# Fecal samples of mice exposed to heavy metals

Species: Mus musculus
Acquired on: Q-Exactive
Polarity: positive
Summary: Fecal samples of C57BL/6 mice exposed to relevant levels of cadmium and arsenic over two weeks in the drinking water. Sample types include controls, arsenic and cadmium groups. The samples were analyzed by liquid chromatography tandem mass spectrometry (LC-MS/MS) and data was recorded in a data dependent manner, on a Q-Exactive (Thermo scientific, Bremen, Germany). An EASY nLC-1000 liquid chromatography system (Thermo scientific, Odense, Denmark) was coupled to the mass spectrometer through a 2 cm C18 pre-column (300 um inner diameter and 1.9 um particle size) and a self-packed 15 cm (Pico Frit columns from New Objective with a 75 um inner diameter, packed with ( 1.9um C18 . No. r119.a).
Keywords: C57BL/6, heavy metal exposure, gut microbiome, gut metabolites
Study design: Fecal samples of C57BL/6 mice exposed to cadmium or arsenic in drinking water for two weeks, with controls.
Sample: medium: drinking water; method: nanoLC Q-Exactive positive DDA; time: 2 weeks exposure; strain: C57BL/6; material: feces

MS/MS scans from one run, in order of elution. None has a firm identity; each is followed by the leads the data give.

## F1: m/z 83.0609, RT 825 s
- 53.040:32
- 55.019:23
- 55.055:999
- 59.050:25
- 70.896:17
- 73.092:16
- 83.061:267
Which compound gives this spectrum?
Ion C4H7N2+, likely [M+H]+ of C4H6N2; structure open.

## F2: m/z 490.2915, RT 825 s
- 69.071:44 [C5H9+]
- 70.066:55 [C4H8N+]
- 86.077:15
- 86.097:999 [C5H12N+]
- 116.071:344 [C5H10NO2+]
- 119.086:14
- 147.117:14
- 173.133:16
- 175.148:13
- 229.155:55 [C11H21N2O3+]
- 234.149:529 [C14H20NO2+]
- 262.144:124 [C15H20NO3+]
- 355.264:18
- 356.267:46
Which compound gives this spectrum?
Ion C26H40N3O6+, likely [M+H]+ of C26H39N3O6; structure open. Likely class: Carboxylic acids and derivatives.

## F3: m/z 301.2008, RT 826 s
- 69.071:516 [C5H9+]
- 95.086:758 [C7H11+]
- 97.065:452 [C6H9O+]
- 99.045:495 [C5H7O2+]
- 107.086:450 [C8H11+]
- 109.102:733 [C8H13+]
- 111.117:588 [C8H15+]
- 121.102:453 [C9H13+]
- 151.148:685 [C11H19+]
- 191.180:685 [C14H23+]
- 209.190:999 [C14H25O+ loss of C2H4O4]
- 219.175:467 [C15H23O+ loss of CH6O4]
- 237.185:568 [C15H25O2+ loss of CH2O2 + H2O]
- 247.170:770 [C16H23O2+ loss of 3 H2O]
What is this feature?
Ion C16H29O5+, likely [M+H]+ of C16H28O5; structure open.

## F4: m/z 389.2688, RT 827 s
- 81.071:146 [C6H9+]
- 95.086:201 [C7H11+]
- 107.086:140 [C8H11+]
- 109.102:170 [C8H13+]
- 121.102:141 [C9H13+]
- 133.101:142 [C10H13+]
- 145.102:121 [C11H13+]
- 147.117:135 [C11H15+]
- 159.117:155 [C12H15+]
- 229.159:127 [C16H21O+]
- 264.087:185
- 335.238:471 [C24H31O+ loss of 3 H2O]
- 353.248:999 [C24H33O2+ loss of 2 H2O]
- 371.258:741 [C24H35O3+ loss of H2O]
Which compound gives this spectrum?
The ion is C24H37O4+. Likely class: Steroids and steroid derivatives. This scan alone may not settle the call.
Candidates, with the chance of each: CC(CCC(=O)O)C1CCC2C3C(=O)C(O)C4CC(O)CCC4(C)C3CCC12C as [M+H-H2O]+: 0.07; 7alpha-hydroxy-3-oxochol-4-en-24-oate, CC(CCC(=O)O)C1CCC2C3C(O)CC4=CC(=O)CCC4(C)C3CCC12C as [M+H]+: 0.06; none of these: 0.87

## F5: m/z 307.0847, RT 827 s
- 85.065:625 [C5H9O+]
- 93.070:286 [C7H9+]
- 95.086:180 [C7H11+]
- 107.086:250 [C8H11+]
- 119.086:189 [C9H11+]
- 121.065:230 [C8H9O+]
- 121.102:272 [C9H13+]
- 131.086:999 [C10H11+]
- 145.101:478 [C11H13+]
- 149.096:782 [C10H13O+]
- 163.112:344 [C11H15O+]
- 167.107:272 [C10H15O2+]
- 191.107:737
- 209.118:640 [C12H17O3+ loss of H2O4S]
Annotation?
Tentative composition C12H19O7S+.
Candidates for C12H18O7S [M+H]+, with the chance of each: Sulfo jasmonate, O=C(O)CC1CCC(=O)C1CC=CCCOS(=O)(=O)O: 0.24; CC(C=CCC1C(=O)CCC1CC(=O)O)OS(=O)(=O)O: 0.06; none of these: 0.70

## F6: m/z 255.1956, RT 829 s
- 81.071:191 [C6H9+]
- 95.086:321 [C7H11+]
- 97.065:167 [C6H9O+]
- 99.081:157 [C6H11O+]
- 109.102:276 [C8H13+]
- 121.102:310 [C9H13+]
- 123.081:254 [C8H11O+]
- 135.117:157 [C10H15+]
- 137.096:310 [C9H13O+]
- 179.107:999
- 201.164:180 [C15H21+ loss of 3 H2O]
- 219.139:195
- 237.148:177
- 237.185:343 [C15H25O2+ loss of H2O]
Which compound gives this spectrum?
Ion C15H27O3+, likely [M+H]+ of C15H26O3; structure open.

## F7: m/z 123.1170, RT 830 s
- 55.055:74 [C4H7+ loss of C5H8]
- 56.966:55
- 67.055:354 [C5H7+ loss of C4H8]
- 70.013:48
- 79.019:152
- 79.055:619 [C6H7+ loss of C3H8]
- 81.071:999 [C6H9+ loss of C3H6]
- 93.070:37
- 95.050:360
- 95.086:345 [C7H11+ loss of C2H4]
- 105.034:87
- 105.045:49
- 105.070:42
- 123.117:556 [C9H15+ (precursor)]
Which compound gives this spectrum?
The ion is C9H15+. This scan alone may not settle the call.

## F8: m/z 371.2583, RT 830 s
- 73.048:678
- 81.071:173 [C6H9+]
- 91.058:785
- 95.086:165 [C7H11+]
- 97.065:154 [C6H9O+]
- 121.102:158 [C9H13+]
- 123.081:184 [C8H11O+]
- 159.117:147 [C12H15+]
- 211.149:161 [C16H19+]
- 285.010:858
- 335.238:264 [C24H31O+ loss of 2 H2O]
- 353.248:999 [C24H33O2+ loss of H2O]
- 355.071:259
- 371.259:727 [C24H35O3+ (precursor)]
Best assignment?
Ion C24H35O3+, likely [M+H-2H2O]+ of C24H38O5; structure open. Likely class: Steroids and steroid derivatives.

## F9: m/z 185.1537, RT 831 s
- 69.071:655 [C5H9+]
- 81.071:643 [C6H9+]
- 83.086:572 [C6H11+]
- 85.066:461 [C5H9O+]
- 93.071:816 [C7H9+ loss of C4H12O2]
- 97.029:474
- 107.086:797 [C8H11+ loss of C3H10O2]
- 109.102:651 [C8H13+ loss of C3H8O2]
- 121.102:999 [C9H13+ loss of C2H8O2]
- 123.117:932 [C9H15+ loss of C2H6O2]
- 131.086:609
- 149.096:868
- 149.133:763 [C11H17+ loss of 2 H2O]
- 167.107:623
What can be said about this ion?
[M+H]+ of C11H20O2; a weak lead is delta-Undecalactone, CCCCCCC1CCCC(=O)O1 or something close to it.
Candidates for C11H20O2 [M+H]+, with the chance of each: delta-Undecalactone, CCCCCCC1CCCC(=O)O1: 0.25; CCCCCCC1(C)CCC(=O)O1: 0.04; none of these: 0.71

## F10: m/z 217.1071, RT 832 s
- 69.071:198 [C5H9+]
- 83.050:84 [C5H7O+]
- 89.060:172 [C4H9O2+]
- 101.060:102 [C5H9O2+]
- 111.044:522 [C6H7O2+]
- 111.117:217 [C8H15+]
- 129.055:113 [C6H9O3+ loss of C4H8O2]
- 139.112:114 [C9H15O+ loss of CH2O4]
- 155.070:777 [C8H11O3+ loss of C2H6O2]
- 157.123:87
- 163.148:81
- 173.081:999 [C8H13O4+ loss of C2H4O]
- 199.097:121 [C10H15O4+ loss of H2O]
- 217.107:843 [C10H17O5+ (precursor)]
Which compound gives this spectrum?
Tentatively Lactone G (AA-DEG), O=C1CCCCC(=O)OCCOCCO1 (C10H16O5, [M+H]+).
Candidates, with the chance of each: Lactone G (AA-DEG), O=C1CCCCC(=O)OCCOCCO1 as [M+H]+: 0.64; bis(2-hydroxyethyl) hexanedioate, O=C(CCCCC(=O)OCCO)OCCO as [M+H-H2O]+: 0.07; 6-[2-(2-hydroxyethoxy)ethoxy]-6-oxohexanoic acid, O=C(O)CCCCC(=O)OCCOCCO as [M+H-H2O]+: 0.06; none of these: 0.23

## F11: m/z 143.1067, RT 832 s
- 55.055:808 [C4H7+ loss of C4H8O2]
- 69.034:141 [C4H5O+ loss of C4H10O]
- 69.071:518 [C5H9+ loss of C3H6O2]
- 71.050:223 [C4H7O+ loss of C4H8O]
- 83.050:182 [C5H7O+ loss of C3H8O]
- 83.086:739 [C6H11+ loss of C2H4O2]
- 85.065:544 [C5H9O+ loss of C3H6O]
- 97.065:397 [C6H9O+ loss of C2H6O]
- 97.102:999 [C7H13+ loss of CH2O2]
- 107.086:230 [C8H11+ loss of 2 H2O]
- 125.060:211
- 125.071:209
- 125.096:411 [C8H13O+ loss of H2O]
- 143.107:259 [C8H15O2+ (precursor)]
Best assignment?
Ion C8H15O2+, likely [M+H]+ of C8H14O2; structure open.

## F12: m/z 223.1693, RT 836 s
- 57.071:67 [C4H9+]
- 69.071:56 [C5H9+]
- 81.071:58 [C6H9+]
- 83.086:47 [C6H11+]
- 93.070:87 [C7H9+]
- 95.086:188 [C7H11+]
- 107.086:234 [C8H11+]
- 109.102:216 [C8H13+]
- 121.101:121 [C9H13+]
- 135.117:39
- 147.117:39
- 149.023:999
- 149.133:257 [C11H17+ loss of C3H6O2]
- 205.159:39
Annotation?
The ion is C14H23O2+.

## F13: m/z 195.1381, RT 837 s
- 57.071:663 [C4H9+]
- 81.071:596 [C6H9+]
- 93.070:261 [C7H9+]
- 95.086:358 [C7H11+]
- 107.086:248 [C8H11+ loss of C4H8O2]
- 109.102:181 [C8H13+ loss of C4H6O2]
- 121.102:300 [C9H13+ loss of C3H6O2]
- 127.112:246 [C8H15O+ loss of C4H4O]
- 135.117:364 [C10H15+ loss of C2H4O2]
- 137.133:167 [C10H17+ loss of C2H2O2]
- 145.029:526
- 177.055:999
- 177.164:234
- 195.138:180 [C12H19O2+ (precursor)]
Identity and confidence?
The ion is C12H19O2+. Possibly formed in the source.

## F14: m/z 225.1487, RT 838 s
- 81.071:232 [C6H9+]
- 95.086:399 [C7H11+]
- 107.086:274 [C8H11+]
- 109.102:367 [C8H13+]
- 121.102:240 [C9H13+]
- 123.044:285 [C7H7O2+]
- 133.102:223 [C10H13+ loss of C3H8O3]
- 149.133:267 [C11H17+ loss of C2H4O3]
- 151.029:226
- 155.016:377
- 161.133:262 [C12H17+ loss of CH2O2 + H2O]
- 179.107:999 [C11H15O2+ loss of C2H6O]
- 189.164:210
- 207.139:342 [C13H19O2+ loss of H2O]
Best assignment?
Ion C13H21O3+, likely [M+H]+ of C13H20O3; structure open.
Candidates for C13H20O3 [M+H]+, with the chance of each: 3-non-8-enyloxolane-2,5-dione, C=CCCCCCCCC1CC(=O)OC1=O: 0.04; [(2E)-3,7-dimethylocta-2,6-dienyl] 2-oxopropanoate, CC(=O)C(=O)OCC=C(C)CCC=C(C)C: 0.03; 6,10-dimethyl-2-oxoundeca-5,9-dienoic acid, CC(C)=CCCC(C)=CCCC(=O)C(=O)O: 0.03; none of these: 0.90

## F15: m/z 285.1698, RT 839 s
- 69.071:376 [C5H9+]
- 81.071:494 [C6H9+]
- 95.086:622 [C7H11+]
- 97.065:480 [C6H9O+]
- 99.045:352 [C5H7O2+]
- 101.060:391 [C5H9O2+]
- 107.086:560 [C8H11+]
- 109.065:415 [C7H9O+]
- 109.102:642 [C8H13+]
- 113.060:433 [C6H9O2+]
- 121.102:609 [C9H13+]
- 123.081:999 [C8H11O+]
- 125.097:386 [C8H13O+]
- 181.123:453 [C11H17O2+]
Identity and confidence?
Ion C15H25O5+, likely [M+H]+ of C15H24O5; structure open.
Candidates for C15H24O5 [M+H]+, with the chance of each: Dihydroartemisinin, CC1CCC2C(C)C(O)OC3OC4(C)CCC1C32OO4: 0.17; CC1CCC2C(C)CCC3C(C)C(=O)OC(O1)C23OO: 0.13; CC1CCC2C(C)C(O)OC3OCC4(C)CC1C32OO4: 0.08; CC1C(O)OC2OC3(C)CCC4(C)CCCC1C24OO3: 0.05; CC1CCC2C(C)(O)COC3OC4(C)CCC1C32OO4: 0.04; none of these: 0.53

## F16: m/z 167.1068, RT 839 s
- 79.055:189 [C6H7+ loss of C4H8O2]
- 81.071:223 [C6H9+ loss of C4H6O2]
- 93.070:845 [C7H9+ loss of C3H6O2]
- 107.086:697 [C8H11+ loss of C2H4O2]
- 109.102:228 [C8H13+ loss of C2H2O2]
- 111.081:177 [C7H11O+ loss of C3H4O]
- 121.065:363 [C8H9O+ loss of C2H6O]
- 121.102:821 [C9H13+ loss of CH2O2]
- 123.117:999 [C9H15+ loss of CO2]
- 149.024:843
- 149.045:206
- 149.096:387 [C10H13O+ loss of H2O]
- 149.133:397
- 167.107:560 [C10H15O2+ (precursor)]
What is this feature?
Ion C10H15O2+, likely [M+H]+ of C10H14O2; structure open.

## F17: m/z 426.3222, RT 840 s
- 81.070:95 [C6H9+]
- 95.086:97 [C7H11+]
- 133.101:77 [C10H13+]
- 145.101:89 [C11H13+]
- 147.117:78 [C11H15+]
- 159.117:252 [C12H15+]
- 161.133:118 [C12H17+]
- 173.133:103 [C13H17+]
- 319.243:91
- 337.252:250 [C24H33O+ loss of H11NO4]
- 354.252:98
- 355.264:999 [C24H35O2+ loss of H9NO3]
- 372.262:83
- 373.274:223 [C24H37O3+ loss of 2 H2O + NH3]
Annotation?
Likely Muricholic acid, CC(CCC(=O)O)C1CCC2C3C(O)C(O)C4CC(O)CCC4(C)C3CCC12C (C24H40O5, [M+NH4]+). Likely class: Steroids and steroid derivatives.
Candidates for C24H40O5 [M+NH4]+, with the chance of each: Muricholic acid, CC(CCC(=O)O)C1CCC2C3C(O)C(O)C4CC(O)CCC4(C)C3CCC12C: 0.72; CC(CCC(=O)O)C1CCC2C3C(O)CC4CC(O)CCC4(C)C3C(O)CC12C: 0.05; none of these: 0.23

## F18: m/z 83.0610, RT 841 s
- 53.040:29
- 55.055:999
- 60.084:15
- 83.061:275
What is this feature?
The ion is C4H7N2+. This scan alone may not settle the call.

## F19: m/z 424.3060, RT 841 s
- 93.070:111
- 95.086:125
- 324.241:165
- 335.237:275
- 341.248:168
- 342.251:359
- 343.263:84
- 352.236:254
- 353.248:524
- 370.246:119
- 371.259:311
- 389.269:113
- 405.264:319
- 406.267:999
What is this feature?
Ion C24H42NO5+, likely [M+NH4]+ of C24H38O5; structure open.

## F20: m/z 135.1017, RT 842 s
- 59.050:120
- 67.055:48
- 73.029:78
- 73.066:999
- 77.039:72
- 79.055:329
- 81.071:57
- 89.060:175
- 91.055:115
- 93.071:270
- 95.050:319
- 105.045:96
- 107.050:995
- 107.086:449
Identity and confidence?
Likely 2-(2-Ethoxyethoxy)ethanol, CCOCCOCCO (C6H14O3, [M+H]+).

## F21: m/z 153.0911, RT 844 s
- 69.071:627 [C5H9+ loss of C4H4O2]
- 79.055:232 [C6H7+ loss of C3H6O2]
- 81.071:269 [C6H9+ loss of C3H4O2]
- 93.071:796 [C7H9+ loss of C2H4O2]
- 95.050:487 [C6H7O+ loss of C3H6O]
- 95.086:430 [C7H11+ loss of C2H2O2]
- 97.065:492 [C6H9O+ loss of C3H4O]
- 107.086:701 [C8H11+ loss of CH2O2]
- 109.102:415 [C8H13+ loss of CO2]
- 111.045:289 [C6H7O2+ loss of C3H6]
- 111.081:539 [C7H11O+ loss of C2H2O]
- 125.060:254 [C7H9O2+ loss of C2H4]
- 135.117:999
- 153.091:467 [C9H13O2+ (precursor)]
What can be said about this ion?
Ion C9H13O2+, likely [M+H]+ of C9H12O2; structure open.

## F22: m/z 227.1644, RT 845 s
- 81.071:370 [C6H9+]
- 85.065:999 [C5H9O+]
- 93.070:354 [C7H9+]
- 95.086:583 [C7H11+]
- 107.086:368 [C8H11+]
- 109.102:580 [C8H13+]
- 121.102:493 [C9H13+]
- 123.081:555 [C8H11O+]
- 131.086:442 [C10H11+ loss of C3H12O3]
- 149.096:660 [C10H13O+ loss of C3H10O2]
- 167.107:403 [C10H15O2+ loss of C3H8O]
- 169.086:342 [C9H13O3+ loss of C4H10]
- 191.107:684
- 209.118:564
Annotation?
Ion C13H23O3+, likely [M+H]+ of C13H22O3; structure open.

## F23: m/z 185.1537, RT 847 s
- 69.071:999 [C5H9+]
- 81.071:521 [C6H9+]
- 83.086:794 [C6H11+]
- 85.066:445 [C5H9O+]
- 93.071:525 [C7H9+ loss of C4H12O2]
- 97.065:429 [C6H9O+ loss of C5H12O]
- 107.086:835 [C8H11+ loss of C3H10O2]
- 109.102:656 [C8H13+ loss of C3H8O2]
- 117.980:611
- 121.102:729 [C9H13+ loss of C2H8O2]
- 123.117:614 [C9H15+ loss of C2H6O2]
- 139.112:438 [C9H15O+ loss of C2H6O]
- 149.133:658 [C11H17+ loss of 2 H2O]
- 167.107:440
What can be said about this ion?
[M+H]+ of C11H20O2; a weak lead is delta-Undecalactone, CCCCCCC1CCCC(=O)O1 or something close to it.
Candidates for C11H20O2 [M+H]+, with the chance of each: delta-Undecalactone, CCCCCCC1CCCC(=O)O1: 0.25; CCCCCCC1(C)CCC(=O)O1: 0.04; none of these: 0.71

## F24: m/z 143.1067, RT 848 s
- 55.055:803 [C4H7+ loss of C4H8O2]
- 69.034:181 [C4H5O+ loss of C4H10O]
- 69.071:655 [C5H9+ loss of C3H6O2]
- 71.050:223 [C4H7O+ loss of C4H8O]
- 79.055:186 [C6H7+ loss of C2H8O2]
- 83.086:728 [C6H11+ loss of C2H4O2]
- 85.066:722 [C5H9O+ loss of C3H6O]
- 97.065:402 [C6H9O+ loss of C2H6O]
- 97.102:999 [C7H13+ loss of CH2O2]
- 107.086:277 [C8H11+ loss of 2 H2O]
- 125.060:179
- 125.071:211
- 125.096:456 [C8H13O+ loss of H2O]
- 143.107:277 [C8H15O2+ (precursor)]
Annotation?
Ion C8H15O2+, likely [M+H]+ of C8H14O2; structure open.

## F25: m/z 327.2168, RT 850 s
- 81.071:367 [C6H9+]
- 89.060:291
- 95.086:523 [C7H11+]
- 98.985:999
- 107.086:358 [C8H11+]
- 109.102:426 [C8H13+]
- 111.081:337 [C7H11O+]
- 121.102:441 [C9H13+]
- 123.081:725 [C8H11O+]
- 133.101:299 [C10H13+]
- 135.117:406 [C10H15+]
- 137.096:409 [C9H13O+]
- 163.112:302 [C11H15O+]
- 291.195:422 [C18H27O3+ loss of 2 H2O]
What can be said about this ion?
Tentative composition C18H31O5+.

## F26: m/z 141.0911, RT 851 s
- 55.055:182 [C4H7+ loss of C4H6O2]
- 57.034:182 [C3H5O+ loss of C5H8O]
- 57.071:192 [C4H9+ loss of C4H4O2]
- 67.055:445 [C5H7+ loss of C3H6O2]
- 71.050:210 [C4H7O+ loss of C4H6O]
- 81.071:758 [C6H9+ loss of C2H4O2]
- 83.086:498 [C6H11+ loss of C2H2O2]
- 95.050:207 [C6H7O+ loss of C2H6O]
- 95.086:999 [C7H11+ loss of CH2O2]
- 97.065:194 [C6H9O+ loss of C2H4O]
- 99.081:226 [C6H11O+ loss of C2H2O]
- 123.081:325 [C8H11O+ loss of H2O]
- 123.117:500
- 141.091:271 [C8H13O2+ (precursor)]
Best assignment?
Ion C8H13O2+, likely [M+H]+ of C8H12O2; structure open.

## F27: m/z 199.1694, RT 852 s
- 69.071:336 [C5H9+]
- 81.071:235 [C6H9+]
- 83.086:216 [C6H11+]
- 95.086:270 [C7H11+]
- 107.086:316 [C8H11+ loss of C4H12O2]
- 111.045:999
- 111.117:251 [C8H15+ loss of C4H8O2]
- 121.102:198 [C9H13+ loss of C3H10O2]
- 125.060:210
- 135.117:334 [C10H15+ loss of C2H8O2]
- 145.101:242
- 163.112:362
- 163.148:342 [C12H19+ loss of 2 H2O]
- 181.123:751
What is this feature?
Ion C12H23O2+, likely [M+H]+ of C12H22O2; structure open.

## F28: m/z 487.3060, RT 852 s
- 95.086:456 [C7H11+]
- 121.102:261 [C9H13+]
- 133.102:256 [C10H13+]
- 147.117:253 [C11H15+]
- 149.096:598 [C10H13O+]
- 159.117:305 [C12H15+]
- 161.133:389 [C12H17+]
- 173.133:385 [C13H17+]
- 177.128:999 [C12H17O+]
- 185.133:330 [C14H17+]
- 187.148:308 [C14H19+]
- 189.128:515 [C13H17O+]
- 217.159:278 [C15H21O+]
- 233.154:247 [C15H21O2+]
Annotation?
Tentative composition C29H43O6+.

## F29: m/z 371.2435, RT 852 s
- 73.048:198
- 91.058:213
- 109.065:837 [C7H9O+]
- 127.076:245 [C7H11O2+]
- 145.101:130 [C11H13+]
- 157.101:140 [C12H13+]
- 159.117:194 [C12H15+]
- 203.143:140 [C14H19O+]
- 221.154:558 [C14H21O2+]
- 239.163:294
- 285.010:256
- 317.215:142
- 335.238:446
- 353.248:999
What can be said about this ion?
Tentative composition C20H35O6+. This ion alone may not settle the call.
